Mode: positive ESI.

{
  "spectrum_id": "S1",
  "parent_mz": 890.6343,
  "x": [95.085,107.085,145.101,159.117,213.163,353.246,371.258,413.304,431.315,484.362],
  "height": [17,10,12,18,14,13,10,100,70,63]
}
Fragments with one fitting formula: 159.117 C12H15+, 145.101 C11H13+, 107.085 C8H11+, 95.085 C7H11+. RT 376 s.

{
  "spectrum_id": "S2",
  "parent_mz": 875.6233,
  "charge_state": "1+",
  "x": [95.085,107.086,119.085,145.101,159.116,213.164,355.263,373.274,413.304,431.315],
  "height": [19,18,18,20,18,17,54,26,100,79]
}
Fragments with one fitting formula: 159.116 C12H15+, 145.101 C11H13+, 119.085 C9H11+, 107.086 C8H11+, 95.085 C7H11+. RT 374 s.

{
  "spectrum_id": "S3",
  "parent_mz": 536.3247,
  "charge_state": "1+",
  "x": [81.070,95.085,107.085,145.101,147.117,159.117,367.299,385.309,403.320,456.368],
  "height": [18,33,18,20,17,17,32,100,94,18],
  "label": ["C6H9+","C7H11+","C8H11+","C11H13+","C11H15+","C12H15+","","","","C26H50NO5+ (loss of SO3)"]
}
Likely formula C26H46O8S ([M+NH4]+, ion C26H50NO8S+). Likely class: Steroids and steroid derivatives. Confidence 0.98. RT 377 s.
Candidates for C26H46O8S [M+NH4]+, with the chance of each: 0.18 CC(CCC(CCO)OS(=O)(=O)O)C1CCC2C3C(O)CC4CC(O)CCC4(C)C3CC(O)C12C | 0.07 CC(CCC(O)CCOS(=O)(=O)O)C1CCC2C3C(O)CC4CC(O)CCC4(C)C3CC(O)C12C (in silico) | 0.75 none of these

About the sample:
Source: Mus musculus
Mass spectrometer: Q Exactive
Extract: 70% methanol
Genotype: Baat knockout
Material: gallbladder
Study: BAAT knockout mouse metabolome
